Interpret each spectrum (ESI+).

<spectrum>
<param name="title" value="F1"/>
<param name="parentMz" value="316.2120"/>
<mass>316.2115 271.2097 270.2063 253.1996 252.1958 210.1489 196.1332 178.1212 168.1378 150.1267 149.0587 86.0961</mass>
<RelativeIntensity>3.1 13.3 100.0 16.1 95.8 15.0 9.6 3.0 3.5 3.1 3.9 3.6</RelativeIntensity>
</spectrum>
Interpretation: Ion C16H30NO5+, likely [M+H]+ of C16H29NO5; structure open. Eluted at 3.9 min.
Fragment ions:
- 196.1332: C11H18NO2+
- 210.1489: C12H20NO2+
- 252.1958: C15H26NO2+
- 270.2063: C15H28NO3+
- 316.2115: C16H30NO5+ precursor

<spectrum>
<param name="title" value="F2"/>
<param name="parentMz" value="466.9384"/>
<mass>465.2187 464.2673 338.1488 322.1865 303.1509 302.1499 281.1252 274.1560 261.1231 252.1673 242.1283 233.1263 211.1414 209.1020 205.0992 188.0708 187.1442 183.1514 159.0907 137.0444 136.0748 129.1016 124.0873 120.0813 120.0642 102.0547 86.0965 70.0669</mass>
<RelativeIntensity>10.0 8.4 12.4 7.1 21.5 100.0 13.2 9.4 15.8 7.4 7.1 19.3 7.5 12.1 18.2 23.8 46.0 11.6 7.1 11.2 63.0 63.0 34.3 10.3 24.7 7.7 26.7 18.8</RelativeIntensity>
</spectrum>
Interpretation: Small ions: 120.0813 C8H10N+, 102.0547 C4H8NO2+, 86.0965 C5H12N+. Commonly read as 86.0965 (leucine or isoleucine immonium), though other structures fit. Eluted at 3.9 min.

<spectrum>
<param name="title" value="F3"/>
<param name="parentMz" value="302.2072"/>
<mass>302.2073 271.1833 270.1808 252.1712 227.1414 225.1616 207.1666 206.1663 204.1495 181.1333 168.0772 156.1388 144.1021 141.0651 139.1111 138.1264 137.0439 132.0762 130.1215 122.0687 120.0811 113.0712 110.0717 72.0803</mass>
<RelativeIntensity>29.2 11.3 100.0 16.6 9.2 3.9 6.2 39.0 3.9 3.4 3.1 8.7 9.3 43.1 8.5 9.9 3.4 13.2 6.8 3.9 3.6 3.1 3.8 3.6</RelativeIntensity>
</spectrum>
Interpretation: Ion formula probably C14H28N3O4+. Another ion of the same compound would help confirm this. Eluted at 3.9 min.
Fragment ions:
- 132.0762: C4H10N3O2+
- 139.1111: C9H15O+
- 141.0651: C6H9N2O2+
- 144.1021: C7H14NO2+
- 156.1388: C9H18NO+
- 252.1712: C13H22N3O2+
- 270.1808: C13H24N3O3+
- 302.2073: C14H28N3O4+ precursor

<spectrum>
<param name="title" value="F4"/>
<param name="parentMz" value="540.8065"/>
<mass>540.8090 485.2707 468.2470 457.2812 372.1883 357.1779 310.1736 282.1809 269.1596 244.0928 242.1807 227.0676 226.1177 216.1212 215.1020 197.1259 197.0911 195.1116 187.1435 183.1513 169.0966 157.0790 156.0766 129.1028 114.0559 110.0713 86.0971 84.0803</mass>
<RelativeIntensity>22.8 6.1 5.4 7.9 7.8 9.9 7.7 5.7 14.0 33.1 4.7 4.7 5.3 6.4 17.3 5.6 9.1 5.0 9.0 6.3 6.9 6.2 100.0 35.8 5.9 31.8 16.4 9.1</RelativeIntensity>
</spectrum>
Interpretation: Small ions: 156.0766 C6H10N3O2+, 129.1028 C6H13N2O+, 110.0713 C5H8N3+, 84.0803 C5H10N+. Commonly read as 110.0713 (histidine immonium), though other structures fit. Eluted at 3.8 min.

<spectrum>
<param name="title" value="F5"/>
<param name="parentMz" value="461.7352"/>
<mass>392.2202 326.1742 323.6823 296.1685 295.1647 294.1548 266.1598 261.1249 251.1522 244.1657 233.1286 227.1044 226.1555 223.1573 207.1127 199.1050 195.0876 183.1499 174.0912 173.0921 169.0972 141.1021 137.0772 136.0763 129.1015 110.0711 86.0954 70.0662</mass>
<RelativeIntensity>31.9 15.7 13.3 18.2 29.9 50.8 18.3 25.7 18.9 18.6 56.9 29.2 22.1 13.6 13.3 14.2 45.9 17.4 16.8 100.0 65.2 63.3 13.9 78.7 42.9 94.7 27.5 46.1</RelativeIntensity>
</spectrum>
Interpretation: Small ions: 173.0921 C7H13N2O3+, 169.0972 C8H13N2O2+, 141.1021 C7H13N2O+, 110.0711 C5H8N3+. Commonly read as 110.0711 (histidine immonium), though other structures fit. Eluted at 3.5 min.

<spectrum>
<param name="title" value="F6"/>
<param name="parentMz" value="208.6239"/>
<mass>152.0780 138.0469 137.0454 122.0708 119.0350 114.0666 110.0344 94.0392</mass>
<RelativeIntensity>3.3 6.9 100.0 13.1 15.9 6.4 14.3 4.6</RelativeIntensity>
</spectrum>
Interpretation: No annotation. Eluted at 4.1 min.

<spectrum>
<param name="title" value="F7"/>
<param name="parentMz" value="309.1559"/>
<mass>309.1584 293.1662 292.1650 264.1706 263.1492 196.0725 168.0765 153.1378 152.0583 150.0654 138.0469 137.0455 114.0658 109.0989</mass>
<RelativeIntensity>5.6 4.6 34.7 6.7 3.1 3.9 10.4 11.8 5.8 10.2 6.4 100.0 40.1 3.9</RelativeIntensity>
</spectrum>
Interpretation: Ion formula probably C14H21N4O4+. Eluted at 3.9 min.
Fragment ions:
- 114.0658: C4H8N3O+
- 137.0455: C5H5N4O+
- 150.0654: C7H8N3O+
- 153.1378: C9H17N2+
- 168.0765: C7H10N3O2+
- 309.1584: C14H21N4O4+ precursor

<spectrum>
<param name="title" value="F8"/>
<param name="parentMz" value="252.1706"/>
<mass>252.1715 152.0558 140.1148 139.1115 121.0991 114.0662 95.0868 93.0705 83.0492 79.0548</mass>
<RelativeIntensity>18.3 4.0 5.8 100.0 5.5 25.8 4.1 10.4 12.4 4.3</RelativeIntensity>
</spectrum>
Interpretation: Ion formula probably C13H22N3O2+. Eluted at 3.7 min.
Fragment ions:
- 79.0548: C6H7+
- 83.0492: C5H7O+
- 93.0705: C7H9+
- 114.0662: C4H8N3O+
- 139.1115: C9H15O+
- 252.1715: C13H22N3O2+ precursor

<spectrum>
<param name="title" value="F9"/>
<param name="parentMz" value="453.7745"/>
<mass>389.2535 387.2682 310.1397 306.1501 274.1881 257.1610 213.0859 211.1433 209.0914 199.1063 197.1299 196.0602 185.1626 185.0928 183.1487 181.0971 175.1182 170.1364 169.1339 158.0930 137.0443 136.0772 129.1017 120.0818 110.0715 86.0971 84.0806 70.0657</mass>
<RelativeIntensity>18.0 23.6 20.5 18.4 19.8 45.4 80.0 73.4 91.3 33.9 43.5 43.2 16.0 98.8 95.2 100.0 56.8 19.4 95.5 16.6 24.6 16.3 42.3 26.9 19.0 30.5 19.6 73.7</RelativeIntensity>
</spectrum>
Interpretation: Small ions: 169.1339 C9H17N2O+, 110.0715 C5H8N3+, 84.0806 C5H10N+, 70.0657 C4H8N+. Commonly read as 110.0715 (histidine immonium), 84.0806 (lysine or pipecolate immonium), 70.0657 (proline immonium), though other structures fit. Eluted at 3.7 min.

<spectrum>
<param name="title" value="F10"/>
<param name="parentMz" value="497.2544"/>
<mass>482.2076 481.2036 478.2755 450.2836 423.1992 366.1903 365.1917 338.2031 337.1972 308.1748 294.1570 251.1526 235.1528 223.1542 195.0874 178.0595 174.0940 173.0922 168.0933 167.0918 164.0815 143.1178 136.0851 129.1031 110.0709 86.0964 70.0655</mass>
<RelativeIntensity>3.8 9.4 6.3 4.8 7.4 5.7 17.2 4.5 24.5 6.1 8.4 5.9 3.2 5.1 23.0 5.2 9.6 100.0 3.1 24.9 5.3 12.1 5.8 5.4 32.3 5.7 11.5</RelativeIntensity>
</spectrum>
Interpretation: Small ions: 173.0922 C7H13N2O3+, 143.1178 C7H15N2O+, 110.0709 C5H8N3+, 86.0964 C5H12N+, 70.0655 C4H8N+. Commonly read as 110.0709 (histidine immonium), though other structures fit. Eluted at 3.6 min.

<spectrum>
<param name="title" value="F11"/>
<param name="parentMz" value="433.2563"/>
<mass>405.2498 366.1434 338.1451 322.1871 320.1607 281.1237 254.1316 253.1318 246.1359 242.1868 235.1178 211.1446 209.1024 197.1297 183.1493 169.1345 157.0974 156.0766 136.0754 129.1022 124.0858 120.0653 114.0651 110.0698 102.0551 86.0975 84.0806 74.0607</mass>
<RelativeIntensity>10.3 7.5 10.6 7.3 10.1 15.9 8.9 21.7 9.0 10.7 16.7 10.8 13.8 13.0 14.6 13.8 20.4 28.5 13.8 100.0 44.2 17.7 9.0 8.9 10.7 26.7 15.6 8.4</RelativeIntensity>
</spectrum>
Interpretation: Small ions: 157.0974 C7H13N2O2+, 156.0766 C6H10N3O2+, 136.0754 C8H10NO+, 129.1022 C6H13N2O+, 120.0653 C4H10NO3+, 102.0551 C4H8NO2+, 84.0806 C5H10N+. Commonly read as 84.0806 (lysine or pipecolate immonium), though other structures fit. Eluted at 3.8 min.

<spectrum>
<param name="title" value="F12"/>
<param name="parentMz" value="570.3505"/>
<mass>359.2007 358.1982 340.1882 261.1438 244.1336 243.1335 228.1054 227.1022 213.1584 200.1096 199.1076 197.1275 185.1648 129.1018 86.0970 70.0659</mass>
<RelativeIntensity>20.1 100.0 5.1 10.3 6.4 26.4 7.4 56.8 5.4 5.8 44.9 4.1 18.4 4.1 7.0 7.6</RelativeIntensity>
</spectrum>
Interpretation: Tentatively CC(C)CC(NC(=O)C(CC(C)C)NC(=O)C1CCCN1C(=O)C(N)C(C)C)C(=O)NC(CCC(=O)O)C(=O)O or a related isomer (C27H47N5O8, [M+H]+). Eluted at 4.0 min.
Fragment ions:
- 70.0659: C4H8N+
- 86.0970: C5H12N+
- 129.1018: C6H13N2O+
- 185.1648: C10H21N2O+
- 197.1275: C10H17N2O2+
- 199.1076: C9H15N2O3+
- 227.1022: C10H15N2O4+
- 243.1335: C11H19N2O4+
- 244.1336: C15H18NO2+
- 261.1438: C11H21N2O5+

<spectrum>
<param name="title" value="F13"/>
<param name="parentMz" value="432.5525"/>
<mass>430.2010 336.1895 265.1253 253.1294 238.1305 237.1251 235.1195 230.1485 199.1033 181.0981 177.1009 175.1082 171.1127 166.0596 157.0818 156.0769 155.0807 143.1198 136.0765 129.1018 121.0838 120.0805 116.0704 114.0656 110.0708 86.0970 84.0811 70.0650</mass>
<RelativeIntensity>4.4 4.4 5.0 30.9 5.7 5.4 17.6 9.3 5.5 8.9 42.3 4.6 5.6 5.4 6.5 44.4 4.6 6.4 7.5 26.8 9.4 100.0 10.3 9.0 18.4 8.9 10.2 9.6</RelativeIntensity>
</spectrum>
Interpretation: Small ions: 171.1127 C8H15N2O2+, 156.0769 C6H10N3O2+, 129.1018 C6H13N2O+, 120.0805 C8H10N+, 116.0704 C5H10NO2+, 114.0656 C4H8N3O+, 110.0708 C5H8N3+, 86.0970 C5H12N+, 84.0811 C5H10N+, 70.0650 C4H8N+. Commonly read as 120.0805 (phenylalanine immonium), 110.0708 (histidine immonium), though other structures fit. Eluted at 3.7 min.

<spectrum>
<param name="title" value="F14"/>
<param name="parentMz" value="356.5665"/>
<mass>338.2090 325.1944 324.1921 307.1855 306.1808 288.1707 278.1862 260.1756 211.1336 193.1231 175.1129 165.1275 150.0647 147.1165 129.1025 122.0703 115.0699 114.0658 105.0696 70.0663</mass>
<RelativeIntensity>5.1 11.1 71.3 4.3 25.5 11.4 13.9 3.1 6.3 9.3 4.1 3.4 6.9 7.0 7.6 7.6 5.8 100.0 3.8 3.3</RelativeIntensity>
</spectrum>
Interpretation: Small ions: 147.1165 C11H15+, 129.1025 C6H13N2O+, 114.0658 C4H8N3O+. Eluted at 3.8 min.

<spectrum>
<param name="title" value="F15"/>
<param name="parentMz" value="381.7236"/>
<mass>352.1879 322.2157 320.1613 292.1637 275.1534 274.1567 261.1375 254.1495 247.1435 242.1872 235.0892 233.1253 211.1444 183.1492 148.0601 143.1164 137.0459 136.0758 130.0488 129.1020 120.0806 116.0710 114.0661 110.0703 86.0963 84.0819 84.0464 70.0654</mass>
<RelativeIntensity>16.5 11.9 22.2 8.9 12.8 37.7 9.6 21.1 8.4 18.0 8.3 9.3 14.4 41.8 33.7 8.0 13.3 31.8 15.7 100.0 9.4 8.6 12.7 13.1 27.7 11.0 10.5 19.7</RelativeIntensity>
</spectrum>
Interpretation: Small ions: 137.0459 C5H5N4O+, 136.0758 C8H10NO+, 129.1020 C6H13N2O+, 120.0806 C8H10N+, 116.0710 C5H10NO2+, 114.0661 C4H8N3O+, 86.0963 C5H12N+, 70.0654 C4H8N+. Commonly read as 136.0758 (tyrosine immonium), 86.0963 (leucine or isoleucine immonium), 70.0654 (proline immonium), though other structures fit. Eluted at 3.5 min.

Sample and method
Source given for the study: food metagenome
Mass spectrometer: maXis
Preparation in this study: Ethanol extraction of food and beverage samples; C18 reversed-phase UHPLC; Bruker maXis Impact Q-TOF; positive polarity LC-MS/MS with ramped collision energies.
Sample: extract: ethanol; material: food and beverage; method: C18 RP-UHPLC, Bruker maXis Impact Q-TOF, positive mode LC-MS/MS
Study: Global Foodomics dataset 3500
Keywords: food
